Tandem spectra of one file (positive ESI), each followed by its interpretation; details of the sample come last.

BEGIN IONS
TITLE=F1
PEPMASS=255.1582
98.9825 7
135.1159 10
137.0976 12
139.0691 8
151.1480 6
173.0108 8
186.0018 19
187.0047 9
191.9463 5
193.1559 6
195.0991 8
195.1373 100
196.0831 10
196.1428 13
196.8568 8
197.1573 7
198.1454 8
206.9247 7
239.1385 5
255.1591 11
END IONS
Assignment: Mass differences fit C2H4O2 to 195.1373. tR 6.2 min.

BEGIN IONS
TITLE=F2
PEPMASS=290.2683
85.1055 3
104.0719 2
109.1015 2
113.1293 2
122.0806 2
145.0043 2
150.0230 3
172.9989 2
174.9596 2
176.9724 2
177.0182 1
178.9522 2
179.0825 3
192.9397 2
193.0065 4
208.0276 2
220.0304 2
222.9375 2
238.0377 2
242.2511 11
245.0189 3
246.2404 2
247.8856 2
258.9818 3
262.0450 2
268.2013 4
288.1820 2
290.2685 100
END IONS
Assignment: No annotation. tR 6.7 min.

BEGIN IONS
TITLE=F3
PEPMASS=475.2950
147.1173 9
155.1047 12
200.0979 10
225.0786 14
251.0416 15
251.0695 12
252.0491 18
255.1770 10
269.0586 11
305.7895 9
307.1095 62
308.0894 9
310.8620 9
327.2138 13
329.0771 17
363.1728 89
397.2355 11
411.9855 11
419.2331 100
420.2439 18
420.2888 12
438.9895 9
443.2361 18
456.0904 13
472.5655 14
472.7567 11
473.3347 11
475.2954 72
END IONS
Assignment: Tentatively bis(2,4-ditert-butylphenyl) hydrogen phosphate, CC(C)(C)c1ccc(OP(=O)(O)Oc2ccc(C(C)(C)C)cc2C(C)(C)C)c(C(C)(C)C)c1 (C28H43O4P, [M+H]+). Likely class: Organic phosphoric acids and derivatives. A better scan would help confirm this. tR 10.1 min.
Peak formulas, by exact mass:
147.1173: C11H15+
307.1095: C16H20O4P+
363.1728: C20H28O4P+
419.2331: C24H36O4P+ (loss of C4H8)
475.2954: C28H44O4P+ (precursor)
Candidates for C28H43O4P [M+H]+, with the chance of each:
bis(2,4-ditert-butylphenyl) hydrogen phosphate, CC(C)(C)c1ccc(OP(=O)(O)Oc2ccc(C(C)(C)C)cc2C(C)(C)C)c(C(C)(C)C)c1, p=0.53
not listed, p=0.47

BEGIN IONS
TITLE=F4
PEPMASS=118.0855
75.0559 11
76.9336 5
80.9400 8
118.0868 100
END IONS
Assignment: Ion formula probably C5H12NO2+. tR 12.3 min.

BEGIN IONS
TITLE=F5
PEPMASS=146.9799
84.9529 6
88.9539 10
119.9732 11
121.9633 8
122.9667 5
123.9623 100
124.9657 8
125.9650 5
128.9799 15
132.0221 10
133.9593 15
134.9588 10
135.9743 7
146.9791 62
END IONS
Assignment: Reads as inorganic or metal-containing ion. tR 13.4 min.

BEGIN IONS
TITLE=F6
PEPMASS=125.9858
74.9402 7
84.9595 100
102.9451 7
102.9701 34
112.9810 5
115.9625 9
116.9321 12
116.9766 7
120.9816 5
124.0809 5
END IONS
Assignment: Probably not a sample metabolite as such: calcium adduct ion, CaC3H4NO2+. tR 13.4 min.

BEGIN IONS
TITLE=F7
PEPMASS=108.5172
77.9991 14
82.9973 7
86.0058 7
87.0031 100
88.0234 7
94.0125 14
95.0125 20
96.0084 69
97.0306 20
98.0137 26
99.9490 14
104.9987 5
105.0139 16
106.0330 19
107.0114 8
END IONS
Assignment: Unassigned. tR 13.4 min.

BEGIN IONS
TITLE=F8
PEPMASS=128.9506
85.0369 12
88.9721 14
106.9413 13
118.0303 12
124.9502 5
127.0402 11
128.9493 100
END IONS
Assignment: Ion formula probably C2H3Cl2O2+. tR 13.7 min.

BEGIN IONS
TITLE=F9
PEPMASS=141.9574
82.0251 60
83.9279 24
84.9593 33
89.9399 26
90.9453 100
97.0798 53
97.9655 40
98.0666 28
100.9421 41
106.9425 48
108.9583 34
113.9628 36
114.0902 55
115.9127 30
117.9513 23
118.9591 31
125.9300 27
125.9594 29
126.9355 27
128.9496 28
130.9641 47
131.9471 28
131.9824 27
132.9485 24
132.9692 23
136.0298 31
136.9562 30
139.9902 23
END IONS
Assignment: Reads as inorganic or metal-containing ion. A better scan would help confirm this. tR 13.8 min.

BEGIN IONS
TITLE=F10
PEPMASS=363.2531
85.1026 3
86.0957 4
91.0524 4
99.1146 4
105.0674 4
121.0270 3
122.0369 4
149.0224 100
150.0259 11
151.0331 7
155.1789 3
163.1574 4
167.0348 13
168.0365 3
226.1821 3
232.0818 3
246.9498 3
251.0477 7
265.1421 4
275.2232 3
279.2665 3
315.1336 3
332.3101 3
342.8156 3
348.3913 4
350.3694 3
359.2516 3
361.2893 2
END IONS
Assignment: C22H35O4+; most likely C22H34O4 as [M+H]+. No structure assigned. Likely class: Benzene and substituted derivatives. tR 15.0 min.
Peak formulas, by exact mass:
149.0224: C8H5O3+
167.0348: C8H7O4+
Candidates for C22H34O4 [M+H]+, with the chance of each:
bis(5-methylhexan-2-yl) benzene-1,2-dicarboxylate, CC(C)CCC(C)OC(=O)c1ccccc1C(=O)OC(C)CCC(C)C, p=0.07
Diheptyl phthalate, CCCCCCCOC(=O)c1ccccc1C(=O)OCCCCCCC, p=0.03
not listed, p=0.90

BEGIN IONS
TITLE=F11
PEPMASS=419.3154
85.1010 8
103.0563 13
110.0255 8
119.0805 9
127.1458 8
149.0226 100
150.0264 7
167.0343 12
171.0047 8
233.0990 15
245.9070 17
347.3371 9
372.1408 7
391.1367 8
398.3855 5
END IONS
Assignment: C26H43O4+; most likely C26H42O4 as [M+H]+. No structure assigned. Likely class: Benzene and substituted derivatives. tR 15.0 min.
Peak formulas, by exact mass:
85.1010: C6H13+
149.0226: C8H5O3+
167.0343: C8H7O4+
Candidates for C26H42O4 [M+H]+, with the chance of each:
Diisononyl phthalate, CC(C)CCCCCCOC(=O)c1ccccc1C(=O)OCCCCCCC(C)C, p=0.22
bis(4,5-dimethylheptyl) benzene-1,2-dicarboxylate, CCC(C)C(C)CCCOC(=O)c1ccccc1C(=O)OCCCC(C)C(C)CC, p=0.04
Octyl decyl phthalate, CCCCCCCCCCOC(=O)c1ccccc1C(=O)OCCCCCCCC, p=0.04
not listed, p=0.70

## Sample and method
Instrument: maXis 4G
Run type: blank
Dataset: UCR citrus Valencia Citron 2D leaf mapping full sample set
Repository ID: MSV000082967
